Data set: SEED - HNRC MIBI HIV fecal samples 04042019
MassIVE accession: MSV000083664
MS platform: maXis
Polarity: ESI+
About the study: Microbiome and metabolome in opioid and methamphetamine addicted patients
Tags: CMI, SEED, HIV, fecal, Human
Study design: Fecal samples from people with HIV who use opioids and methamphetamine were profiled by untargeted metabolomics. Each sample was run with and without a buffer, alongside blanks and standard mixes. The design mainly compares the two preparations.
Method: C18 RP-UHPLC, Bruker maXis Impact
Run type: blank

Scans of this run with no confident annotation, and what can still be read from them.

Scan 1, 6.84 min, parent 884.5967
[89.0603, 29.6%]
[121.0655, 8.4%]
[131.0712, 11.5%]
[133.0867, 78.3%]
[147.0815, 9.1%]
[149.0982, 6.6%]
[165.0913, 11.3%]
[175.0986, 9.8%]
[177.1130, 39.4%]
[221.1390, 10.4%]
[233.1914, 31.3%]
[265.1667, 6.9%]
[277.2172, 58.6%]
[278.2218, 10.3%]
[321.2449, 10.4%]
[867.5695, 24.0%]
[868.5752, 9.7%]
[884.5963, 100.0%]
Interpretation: Tentative composition C44H86NO16+.
Candidates for C44H82O16 [M+NH4]+, with the chance of each: CC(C)(C)CC(C)(C)c1ccc(OCCOCCOCCOCCOCCOCCOCCOCCOCCOCCOCCOCCOCCOCCOCCO)cc1 (0.42); CCCCCCCCc1ccc(OCCOCCOCCOCCOCCOCCOCCOCCOCCOCCOCCOCCOCCOCCOCCO)cc1 (0.12); none of these (0.46)
Peaks: 89.0603: C4H9O2+; 121.0655: C8H9O+; 233.1914: C16H25O+; 277.2172: C18H29O2+; 321.2449: C20H33O3+; 867.5695: C44H83O16+; 884.5963: C44H86NO16+ precursor

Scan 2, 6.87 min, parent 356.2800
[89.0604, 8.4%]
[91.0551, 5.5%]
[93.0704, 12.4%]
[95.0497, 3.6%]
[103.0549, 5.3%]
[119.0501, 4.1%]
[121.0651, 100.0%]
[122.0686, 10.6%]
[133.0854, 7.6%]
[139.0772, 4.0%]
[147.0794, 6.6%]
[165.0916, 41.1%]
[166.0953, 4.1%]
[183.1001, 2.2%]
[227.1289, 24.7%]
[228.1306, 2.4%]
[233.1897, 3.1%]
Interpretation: [M+NH4]+ of C20H34O4; best candidate, uncertain: CC(C)(C)CC(C)(C)c1ccc(OCCOCCOCCO)cc1.
Candidates for C20H34O4 [M+NH4]+, with the chance of each: CC(C)(C)CC(C)(C)c1ccc(OCCOCCOCCO)cc1 (0.69); none of these (0.31)
Peaks: 91.0551: C7H7+; 93.0704: C7H9+; 103.0549: C8H7+; 119.0501: C8H7O+; 121.0651: C8H9O+; 227.1289: C12H19O4+

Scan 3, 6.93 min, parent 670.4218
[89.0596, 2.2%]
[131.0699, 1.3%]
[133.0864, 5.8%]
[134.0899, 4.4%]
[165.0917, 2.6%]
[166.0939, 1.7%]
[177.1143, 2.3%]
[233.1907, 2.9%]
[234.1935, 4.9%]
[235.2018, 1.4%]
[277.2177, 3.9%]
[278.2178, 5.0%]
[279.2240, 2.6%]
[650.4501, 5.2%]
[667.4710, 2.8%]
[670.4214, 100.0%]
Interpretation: By mass alone: 89.0596 C4H9O2+. No confident formula. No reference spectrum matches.

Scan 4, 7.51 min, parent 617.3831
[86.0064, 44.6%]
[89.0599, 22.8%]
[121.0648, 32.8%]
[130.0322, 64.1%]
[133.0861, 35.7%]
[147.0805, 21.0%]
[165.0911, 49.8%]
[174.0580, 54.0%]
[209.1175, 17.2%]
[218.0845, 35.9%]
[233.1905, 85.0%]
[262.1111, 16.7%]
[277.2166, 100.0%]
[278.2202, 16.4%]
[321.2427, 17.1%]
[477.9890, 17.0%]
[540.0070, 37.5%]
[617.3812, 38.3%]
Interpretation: By mass alone: 89.0599 C4H9O2+. No confident formula. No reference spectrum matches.

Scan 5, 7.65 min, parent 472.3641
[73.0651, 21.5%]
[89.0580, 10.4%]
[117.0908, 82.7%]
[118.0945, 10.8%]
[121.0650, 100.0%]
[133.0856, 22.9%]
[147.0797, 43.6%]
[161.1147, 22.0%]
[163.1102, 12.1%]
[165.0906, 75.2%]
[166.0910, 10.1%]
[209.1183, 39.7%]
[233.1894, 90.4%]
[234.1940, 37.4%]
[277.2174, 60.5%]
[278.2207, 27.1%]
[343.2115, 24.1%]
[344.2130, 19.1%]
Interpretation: [M+NH4]+ of C26H46O6; a weak lead is CCOCCOCCOCCOCCOCCOc1ccc(C(C)(C)CC(C)(C)C)cc1 or something close to it.
Candidates for C26H46O6 [M+NH4]+, with the chance of each: CCOCCOCCOCCOCCOCCOc1ccc(C(C)(C)CC(C)(C)C)cc1 (0.36); CCCCCCCCc1ccc(OCCOCCOCCOCCOCCOCC)cc1 (0.08); none of these (0.56)
Peaks: 73.0651: C4H9O+; 117.0908: C6H13O2+; 121.0650: C8H9O+; 209.1183: C12H17O3+; 233.1894: C16H25O+; 343.2115: C18H31O6+

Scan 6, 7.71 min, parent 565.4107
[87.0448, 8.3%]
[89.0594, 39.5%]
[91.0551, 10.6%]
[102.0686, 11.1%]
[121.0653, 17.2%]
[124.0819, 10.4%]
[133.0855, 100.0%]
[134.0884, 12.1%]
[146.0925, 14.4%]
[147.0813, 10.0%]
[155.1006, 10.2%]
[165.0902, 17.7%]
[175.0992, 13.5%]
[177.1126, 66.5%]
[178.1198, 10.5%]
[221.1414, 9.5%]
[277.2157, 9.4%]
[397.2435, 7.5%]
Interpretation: Tentative composition C33H57O7+.
Peaks: 87.0448: C4H7O2+; 91.0551: C7H7+; 121.0653: C8H9O+; 277.2157: C18H29O2+

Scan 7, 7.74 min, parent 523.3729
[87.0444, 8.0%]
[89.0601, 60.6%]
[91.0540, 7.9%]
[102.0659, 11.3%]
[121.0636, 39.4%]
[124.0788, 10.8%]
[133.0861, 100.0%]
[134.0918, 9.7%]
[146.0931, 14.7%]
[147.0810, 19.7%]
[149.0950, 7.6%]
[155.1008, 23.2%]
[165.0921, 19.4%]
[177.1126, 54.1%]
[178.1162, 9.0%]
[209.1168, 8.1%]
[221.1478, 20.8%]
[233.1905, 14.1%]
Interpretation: By mass alone: 102.0659 C3H8N3O+, 91.0540 C7H7+, 89.0601 C4H9O2+, 87.0444 C4H7O2+. No confident formula. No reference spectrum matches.

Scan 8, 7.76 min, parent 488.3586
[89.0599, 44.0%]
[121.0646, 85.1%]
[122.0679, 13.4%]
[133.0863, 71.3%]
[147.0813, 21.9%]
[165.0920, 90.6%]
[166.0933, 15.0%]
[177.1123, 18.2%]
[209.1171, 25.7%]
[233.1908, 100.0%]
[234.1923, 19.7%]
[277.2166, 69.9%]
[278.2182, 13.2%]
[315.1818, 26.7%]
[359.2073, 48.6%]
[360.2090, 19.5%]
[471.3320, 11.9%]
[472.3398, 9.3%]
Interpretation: [M+NH4]+ of C26H46O7; a weak lead is CC(C)(C)CC(C)(C)c1ccc(OCCOCCOCCOCCOCCOCCO)cc1 or something close to it. Likely class: Benzene and substituted derivatives.
Candidates for C26H46O7 [M+NH4]+, with the chance of each: CC(C)(C)CC(C)(C)c1ccc(OCCOCCOCCOCCOCCOCCO)cc1 (0.41); none of these (0.59)
Peaks: 121.0646: C8H9O+; 209.1171: C12H17O3+; 233.1908: C16H25O+; 315.1818: C16H27O6+; 359.2073: C18H31O7+; 471.3320: C26H47O7+

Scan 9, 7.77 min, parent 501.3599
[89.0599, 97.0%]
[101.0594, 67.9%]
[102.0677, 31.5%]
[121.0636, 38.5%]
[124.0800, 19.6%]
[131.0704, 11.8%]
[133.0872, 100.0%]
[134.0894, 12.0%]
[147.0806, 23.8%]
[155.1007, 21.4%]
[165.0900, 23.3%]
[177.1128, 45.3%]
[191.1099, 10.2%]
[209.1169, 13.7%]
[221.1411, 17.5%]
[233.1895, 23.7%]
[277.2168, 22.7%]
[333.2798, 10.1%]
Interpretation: Tentative composition C27H50NO7+. The selected precursor is its M+1 isotope peak.

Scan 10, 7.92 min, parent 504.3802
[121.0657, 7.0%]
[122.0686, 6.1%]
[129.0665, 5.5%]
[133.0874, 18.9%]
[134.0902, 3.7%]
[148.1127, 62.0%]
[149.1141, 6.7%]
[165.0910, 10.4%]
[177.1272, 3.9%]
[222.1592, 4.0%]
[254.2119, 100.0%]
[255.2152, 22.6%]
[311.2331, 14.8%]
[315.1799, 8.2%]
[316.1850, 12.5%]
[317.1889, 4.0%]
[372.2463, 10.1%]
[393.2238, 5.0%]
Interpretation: By mass alone: 148.1127 C10H14N+, 121.0657 C8H9O+. No confident formula. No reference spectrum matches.

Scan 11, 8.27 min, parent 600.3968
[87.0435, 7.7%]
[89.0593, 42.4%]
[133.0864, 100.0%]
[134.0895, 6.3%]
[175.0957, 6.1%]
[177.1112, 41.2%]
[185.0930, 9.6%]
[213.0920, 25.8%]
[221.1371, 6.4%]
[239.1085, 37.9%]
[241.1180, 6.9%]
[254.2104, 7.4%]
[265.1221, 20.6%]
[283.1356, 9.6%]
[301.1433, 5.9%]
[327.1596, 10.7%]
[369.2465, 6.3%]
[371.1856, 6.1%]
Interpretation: By mass alone: 89.0593 C4H9O2+, 87.0435 C4H7O2+. No confident formula. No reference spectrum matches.

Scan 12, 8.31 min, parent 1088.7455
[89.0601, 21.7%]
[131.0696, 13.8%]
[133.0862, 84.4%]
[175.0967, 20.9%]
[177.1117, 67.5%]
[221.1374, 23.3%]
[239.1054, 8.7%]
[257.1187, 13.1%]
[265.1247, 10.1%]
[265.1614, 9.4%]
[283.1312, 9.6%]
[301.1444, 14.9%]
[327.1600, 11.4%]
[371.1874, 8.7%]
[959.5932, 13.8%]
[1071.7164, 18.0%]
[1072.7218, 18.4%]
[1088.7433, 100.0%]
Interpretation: Losses from the precursor: NH3 to 1071.7164. By mass alone: 89.0601 C4H9O2+. No confident formula. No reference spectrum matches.

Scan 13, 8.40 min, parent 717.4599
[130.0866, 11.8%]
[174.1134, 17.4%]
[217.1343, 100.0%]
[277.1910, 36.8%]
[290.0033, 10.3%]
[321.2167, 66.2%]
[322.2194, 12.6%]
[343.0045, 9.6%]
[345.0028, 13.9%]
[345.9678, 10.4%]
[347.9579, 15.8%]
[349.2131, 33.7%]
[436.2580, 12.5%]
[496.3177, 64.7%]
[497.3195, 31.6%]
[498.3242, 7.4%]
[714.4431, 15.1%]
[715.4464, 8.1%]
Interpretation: By mass alone: 174.1134 C8H16NO3+. No confident formula. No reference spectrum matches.

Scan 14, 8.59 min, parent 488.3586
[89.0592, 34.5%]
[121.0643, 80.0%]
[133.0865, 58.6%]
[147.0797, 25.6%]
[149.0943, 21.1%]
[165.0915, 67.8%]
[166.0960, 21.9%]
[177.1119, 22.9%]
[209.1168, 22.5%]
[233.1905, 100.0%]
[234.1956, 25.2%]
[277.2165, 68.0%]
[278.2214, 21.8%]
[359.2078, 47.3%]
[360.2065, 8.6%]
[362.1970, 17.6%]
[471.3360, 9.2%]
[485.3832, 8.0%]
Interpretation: [M+NH4]+ of C26H46O7; a weak lead is CC(C)(C)CC(C)(C)c1ccc(OCCOCCOCCOCCOCCOCCO)cc1 or something close to it. Likely class: Benzene and substituted derivatives.
Candidates for C26H46O7 [M+NH4]+, with the chance of each: CC(C)(C)CC(C)(C)c1ccc(OCCOCCOCCOCCOCCOCCO)cc1 (0.40); none of these (0.60)
Peaks: 121.0643: C8H9O+; 209.1168: C12H17O3+; 233.1905: C16H25O+; 359.2078: C18H31O7+

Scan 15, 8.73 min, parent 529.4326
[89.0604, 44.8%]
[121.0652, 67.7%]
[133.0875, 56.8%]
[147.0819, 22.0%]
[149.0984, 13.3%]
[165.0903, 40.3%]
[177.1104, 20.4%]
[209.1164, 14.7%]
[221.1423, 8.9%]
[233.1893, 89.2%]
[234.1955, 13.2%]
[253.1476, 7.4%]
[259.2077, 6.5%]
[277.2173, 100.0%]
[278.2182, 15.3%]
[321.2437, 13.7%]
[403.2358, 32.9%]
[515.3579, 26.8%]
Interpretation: By mass alone: 121.0652 C8H9O+, 89.0604 C4H9O2+. No confident formula. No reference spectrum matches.

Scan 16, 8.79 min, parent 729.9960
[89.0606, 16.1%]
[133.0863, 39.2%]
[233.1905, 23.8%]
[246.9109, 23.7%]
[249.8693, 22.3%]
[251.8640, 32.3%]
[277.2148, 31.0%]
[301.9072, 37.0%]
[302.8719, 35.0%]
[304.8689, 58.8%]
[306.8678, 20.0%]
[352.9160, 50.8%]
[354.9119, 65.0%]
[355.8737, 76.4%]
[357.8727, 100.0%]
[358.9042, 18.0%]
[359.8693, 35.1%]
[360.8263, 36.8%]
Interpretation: By mass alone: 89.0606 C4H9O2+. No confident formula. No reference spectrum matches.

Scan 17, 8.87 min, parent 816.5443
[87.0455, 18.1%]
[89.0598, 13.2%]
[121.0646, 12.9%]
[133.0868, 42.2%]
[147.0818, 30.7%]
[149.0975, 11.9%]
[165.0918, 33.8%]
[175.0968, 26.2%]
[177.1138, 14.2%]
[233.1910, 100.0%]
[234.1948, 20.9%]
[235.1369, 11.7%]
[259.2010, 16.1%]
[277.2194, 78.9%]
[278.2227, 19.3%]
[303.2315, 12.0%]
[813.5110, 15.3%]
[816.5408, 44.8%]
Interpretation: By mass alone: 89.0598 C4H9O2+. No confident formula. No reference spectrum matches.

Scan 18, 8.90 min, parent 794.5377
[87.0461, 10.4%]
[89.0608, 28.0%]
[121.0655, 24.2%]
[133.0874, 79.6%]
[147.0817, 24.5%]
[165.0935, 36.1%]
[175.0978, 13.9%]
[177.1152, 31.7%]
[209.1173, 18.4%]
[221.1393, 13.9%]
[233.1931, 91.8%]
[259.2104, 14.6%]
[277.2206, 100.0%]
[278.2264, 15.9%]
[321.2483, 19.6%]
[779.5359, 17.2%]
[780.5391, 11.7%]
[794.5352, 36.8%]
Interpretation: By mass alone: 121.0655 C8H9O+. No confident formula. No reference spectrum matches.

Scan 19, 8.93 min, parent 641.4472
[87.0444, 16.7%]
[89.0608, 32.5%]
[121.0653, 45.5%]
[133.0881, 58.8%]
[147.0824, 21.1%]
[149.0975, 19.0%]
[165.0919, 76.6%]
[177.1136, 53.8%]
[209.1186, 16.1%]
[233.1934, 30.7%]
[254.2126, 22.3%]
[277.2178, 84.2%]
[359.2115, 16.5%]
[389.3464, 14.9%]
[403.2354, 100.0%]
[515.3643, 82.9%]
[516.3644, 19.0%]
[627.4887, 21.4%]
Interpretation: By mass alone: 121.0653 C8H9O+, 89.0608 C4H9O2+, 87.0444 C4H7O2+. No confident formula. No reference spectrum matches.

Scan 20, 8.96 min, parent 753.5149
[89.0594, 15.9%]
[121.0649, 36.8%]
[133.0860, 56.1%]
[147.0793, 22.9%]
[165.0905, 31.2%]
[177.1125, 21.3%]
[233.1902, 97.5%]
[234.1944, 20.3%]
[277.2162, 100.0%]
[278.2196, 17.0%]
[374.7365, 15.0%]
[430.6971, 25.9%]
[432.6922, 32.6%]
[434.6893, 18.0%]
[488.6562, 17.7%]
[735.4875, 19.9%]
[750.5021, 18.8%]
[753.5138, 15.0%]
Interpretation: By mass alone: 89.0594 C4H9O2+. No confident formula. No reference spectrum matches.

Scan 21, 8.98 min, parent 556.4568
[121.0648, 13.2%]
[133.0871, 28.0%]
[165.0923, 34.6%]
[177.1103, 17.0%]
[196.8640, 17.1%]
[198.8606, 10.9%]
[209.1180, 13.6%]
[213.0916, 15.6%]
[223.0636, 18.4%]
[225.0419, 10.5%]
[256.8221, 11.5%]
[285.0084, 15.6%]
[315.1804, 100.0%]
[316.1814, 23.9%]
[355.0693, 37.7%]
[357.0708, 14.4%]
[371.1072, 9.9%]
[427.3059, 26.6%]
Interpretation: Tentative composition C32H62NO6+.
Peaks: 121.0648: C8H9O+; 209.1180: C12H17O3+; 213.0916: C14H13O2+; 315.1804: C16H27O6+; 427.3059: C24H43O6+

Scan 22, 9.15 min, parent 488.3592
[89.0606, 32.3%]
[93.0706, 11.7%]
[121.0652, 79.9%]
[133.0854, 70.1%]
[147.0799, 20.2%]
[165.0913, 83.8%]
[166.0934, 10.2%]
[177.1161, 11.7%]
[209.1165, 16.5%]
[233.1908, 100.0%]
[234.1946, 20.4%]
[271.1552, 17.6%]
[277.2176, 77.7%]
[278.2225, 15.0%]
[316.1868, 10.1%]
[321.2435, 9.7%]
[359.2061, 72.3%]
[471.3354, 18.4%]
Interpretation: [M+NH4]+ of C26H46O7; a weak lead is CC(C)(C)CC(C)(C)c1ccc(OCCOCCOCCOCCOCCOCCO)cc1 or something close to it. Likely class: Benzene and substituted derivatives.
Candidates for C26H46O7 [M+NH4]+, with the chance of each: CC(C)(C)CC(C)(C)c1ccc(OCCOCCOCCOCCOCCOCCO)cc1 (0.41); none of these (0.59)
Peaks: 93.0706: C7H9+; 121.0652: C8H9O+; 209.1165: C12H17O3+; 233.1908: C16H25O+; 271.1552: C14H23O5+; 359.2061: C18H31O7+; 471.3354: C26H47O7+

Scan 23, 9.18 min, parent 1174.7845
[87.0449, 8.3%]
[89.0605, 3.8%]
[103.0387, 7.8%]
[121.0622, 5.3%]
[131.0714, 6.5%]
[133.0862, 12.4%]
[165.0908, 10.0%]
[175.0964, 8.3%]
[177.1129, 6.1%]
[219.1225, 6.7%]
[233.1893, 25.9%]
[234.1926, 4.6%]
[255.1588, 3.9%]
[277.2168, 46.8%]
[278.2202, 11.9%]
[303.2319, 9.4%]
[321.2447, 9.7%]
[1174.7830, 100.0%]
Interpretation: By mass alone: 103.0387 C4H7O3+, 89.0605 C4H9O2+, 87.0449 C4H7O2+. No confident formula. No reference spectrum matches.

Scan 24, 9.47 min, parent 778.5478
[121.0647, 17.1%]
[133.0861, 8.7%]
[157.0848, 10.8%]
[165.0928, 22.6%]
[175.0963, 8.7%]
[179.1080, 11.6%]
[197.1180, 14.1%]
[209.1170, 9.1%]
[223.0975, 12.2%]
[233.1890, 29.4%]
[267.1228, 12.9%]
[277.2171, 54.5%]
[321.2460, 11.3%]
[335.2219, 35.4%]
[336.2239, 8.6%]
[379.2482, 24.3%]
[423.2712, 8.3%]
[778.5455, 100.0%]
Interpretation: No confident formula. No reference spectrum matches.

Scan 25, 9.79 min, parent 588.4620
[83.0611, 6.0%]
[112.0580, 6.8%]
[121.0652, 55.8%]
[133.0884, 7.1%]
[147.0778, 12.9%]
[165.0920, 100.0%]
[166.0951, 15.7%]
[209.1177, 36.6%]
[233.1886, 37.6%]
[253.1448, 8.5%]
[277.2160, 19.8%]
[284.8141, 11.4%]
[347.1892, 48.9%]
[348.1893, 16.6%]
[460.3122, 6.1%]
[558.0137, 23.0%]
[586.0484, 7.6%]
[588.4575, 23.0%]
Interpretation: Tentative composition C36H62NO5+.
Candidates for C36H58O5 [M+NH4]+, with the chance of each: CCCCCCCCc1ccc(OCCOCCOCCOCCOc2ccc(CCCCCCCC)cc2)cc1 (0.26); none of these (0.74)
Peaks: 121.0652: C8H9O+; 209.1177: C12H17O3+; 253.1448: C14H21O4+; 277.2160: C18H29O2+; 588.4575: C36H62NO5+ precursor
